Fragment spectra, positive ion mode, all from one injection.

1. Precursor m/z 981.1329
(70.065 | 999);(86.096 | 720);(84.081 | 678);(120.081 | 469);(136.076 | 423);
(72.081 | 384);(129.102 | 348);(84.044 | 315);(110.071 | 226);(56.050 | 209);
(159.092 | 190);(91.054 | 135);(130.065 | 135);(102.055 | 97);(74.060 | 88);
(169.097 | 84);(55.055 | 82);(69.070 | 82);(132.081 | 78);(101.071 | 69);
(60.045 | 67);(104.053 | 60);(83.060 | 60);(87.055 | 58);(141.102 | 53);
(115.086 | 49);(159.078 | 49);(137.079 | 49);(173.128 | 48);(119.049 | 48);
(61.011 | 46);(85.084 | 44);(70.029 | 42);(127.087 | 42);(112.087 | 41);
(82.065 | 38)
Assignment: By mass alone: 169.097 C8H13N2O2+, 159.092 C10H11N2+, 141.102 C7H13N2O+, 136.076 C8H10NO+, 132.081 C9H10N+, 130.065 C9H8N+, 129.102 C6H13N2O+, 120.081 C8H10N+, 110.071 C5H8N3+, 102.055 C4H8NO2+, 101.071 C4H9N2O+, 91.054 C7H7+, 87.055 C3H7N2O+, 86.096 C5H12N+, 84.081 C5H10N+, 84.044 C4H6NO+, 83.060 C4H7N2+, 74.060 C3H8NO+, 72.081 C4H10N+, 70.065 C4H8N+, 69.070 C5H9+, 60.045 C2H6NO+, 56.050 C3H6N+, 55.055 C4H7+. Often a marker: 159.092 (tryptophan immonium), 136.076 (tyrosine immonium), 120.081 (phenylalanine immonium); isomers are possible. RT 5.4 min.

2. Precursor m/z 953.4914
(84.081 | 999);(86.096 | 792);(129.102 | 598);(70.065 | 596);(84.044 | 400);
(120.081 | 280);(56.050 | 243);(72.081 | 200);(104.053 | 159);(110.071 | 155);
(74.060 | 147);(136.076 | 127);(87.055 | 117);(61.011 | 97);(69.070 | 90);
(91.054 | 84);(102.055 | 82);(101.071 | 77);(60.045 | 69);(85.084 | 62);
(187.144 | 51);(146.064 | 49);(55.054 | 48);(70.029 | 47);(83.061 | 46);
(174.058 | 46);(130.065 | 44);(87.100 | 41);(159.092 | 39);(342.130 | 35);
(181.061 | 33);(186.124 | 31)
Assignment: By mass alone: 136.076 C8H10NO+, 129.102 C6H13N2O+, 120.081 C8H10N+, 110.071 C5H8N3+, 102.055 C4H8NO2+, 101.071 C4H9N2O+, 91.054 C7H7+, 87.055 C3H7N2O+, 86.096 C5H12N+, 84.081 C5H10N+, 84.044 C4H6NO+, 74.060 C3H8NO+, 72.081 C4H10N+, 70.065 C4H8N+, 69.070 C5H9+, 60.045 C2H6NO+, 56.050 C3H6N+. Often a marker: 120.081 (phenylalanine immonium), 110.071 (histidine immonium), 86.096 (leucine or isoleucine immonium); isomers are possible. RT 6.2 min.

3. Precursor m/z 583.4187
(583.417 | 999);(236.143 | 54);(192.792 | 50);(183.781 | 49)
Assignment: Ion formula C31H60NaO8+; adduct and structure open. This ion alone may not settle the call. RT 8.8 min.

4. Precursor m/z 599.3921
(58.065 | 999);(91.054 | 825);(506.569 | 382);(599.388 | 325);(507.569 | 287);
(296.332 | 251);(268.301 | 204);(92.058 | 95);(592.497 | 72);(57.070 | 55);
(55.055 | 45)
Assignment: Tentative composition C31H60KO8+. This ion alone may not settle the call. RT 8.8 min.

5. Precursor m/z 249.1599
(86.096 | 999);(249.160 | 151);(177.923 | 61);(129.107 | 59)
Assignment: Tentative composition C14H21N2O2+. (p = 0.89). RT 9.8 min.
Peak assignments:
  249.160 C14H21N2O2+ (precursor)
  86.096 C5H12N+ (loss of C9H9NO2)

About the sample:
Organism or sample type: Mus musculus
Mass spectrometer: Q Exactive
Strain: C57BL/6J
Method: Q Exactive
Material: feces
Data set: Hyperglycemic Gut Antibiotic Resilience
Tags: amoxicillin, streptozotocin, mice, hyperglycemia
